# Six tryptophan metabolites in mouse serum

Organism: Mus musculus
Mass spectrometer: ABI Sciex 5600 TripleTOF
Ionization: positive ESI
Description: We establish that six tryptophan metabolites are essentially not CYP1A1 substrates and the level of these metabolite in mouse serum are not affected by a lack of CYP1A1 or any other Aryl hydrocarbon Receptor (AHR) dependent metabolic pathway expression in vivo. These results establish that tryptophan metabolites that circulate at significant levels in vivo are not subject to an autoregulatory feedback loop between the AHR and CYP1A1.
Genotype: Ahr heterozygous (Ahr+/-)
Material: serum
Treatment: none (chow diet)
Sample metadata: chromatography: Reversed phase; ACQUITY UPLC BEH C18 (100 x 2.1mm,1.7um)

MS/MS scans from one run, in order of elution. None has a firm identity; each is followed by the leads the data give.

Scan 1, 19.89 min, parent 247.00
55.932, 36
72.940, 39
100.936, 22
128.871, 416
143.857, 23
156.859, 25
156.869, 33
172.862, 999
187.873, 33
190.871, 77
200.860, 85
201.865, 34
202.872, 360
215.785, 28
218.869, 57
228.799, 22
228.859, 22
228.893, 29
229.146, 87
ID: Likely inorganic or metal-containing ion.

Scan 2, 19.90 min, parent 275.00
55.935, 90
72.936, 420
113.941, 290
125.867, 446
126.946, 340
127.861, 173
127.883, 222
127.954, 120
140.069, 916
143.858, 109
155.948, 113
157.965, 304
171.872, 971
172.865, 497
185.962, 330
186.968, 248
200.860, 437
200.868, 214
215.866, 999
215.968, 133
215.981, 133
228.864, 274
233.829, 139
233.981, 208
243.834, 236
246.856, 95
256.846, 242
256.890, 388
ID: Likely inorganic or metal-containing ion.

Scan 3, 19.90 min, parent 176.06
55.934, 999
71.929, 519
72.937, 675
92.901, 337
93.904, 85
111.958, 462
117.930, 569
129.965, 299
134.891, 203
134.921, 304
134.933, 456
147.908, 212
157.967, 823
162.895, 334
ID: Likely inorganic or metal-containing ion. This scan alone may not settle the call.

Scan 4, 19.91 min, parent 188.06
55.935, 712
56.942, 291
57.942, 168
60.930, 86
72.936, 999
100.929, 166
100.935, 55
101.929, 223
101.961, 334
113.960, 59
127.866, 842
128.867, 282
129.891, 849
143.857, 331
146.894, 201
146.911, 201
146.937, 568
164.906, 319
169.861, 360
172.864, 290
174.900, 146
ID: Likely inorganic or metal-containing ion. This scan alone may not settle the call.

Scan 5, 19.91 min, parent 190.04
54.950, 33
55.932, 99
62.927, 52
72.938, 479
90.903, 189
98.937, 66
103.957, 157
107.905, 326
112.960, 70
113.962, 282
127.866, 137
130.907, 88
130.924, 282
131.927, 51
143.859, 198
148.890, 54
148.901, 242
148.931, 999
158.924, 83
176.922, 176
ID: Likely inorganic or metal-containing ion.

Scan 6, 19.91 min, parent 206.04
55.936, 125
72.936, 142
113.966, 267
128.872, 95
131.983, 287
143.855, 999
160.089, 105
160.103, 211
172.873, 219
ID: Likely inorganic or metal-containing ion. This scan alone may not settle the call.

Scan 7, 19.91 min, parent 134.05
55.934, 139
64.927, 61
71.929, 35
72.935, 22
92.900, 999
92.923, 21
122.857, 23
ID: Likely inorganic or metal-containing ion.

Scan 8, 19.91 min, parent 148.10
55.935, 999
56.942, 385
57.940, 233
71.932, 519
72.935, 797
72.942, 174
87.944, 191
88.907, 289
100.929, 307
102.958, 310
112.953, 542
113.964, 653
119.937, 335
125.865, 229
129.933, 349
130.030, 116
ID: Likely inorganic or metal-containing ion. This scan alone may not settle the call.
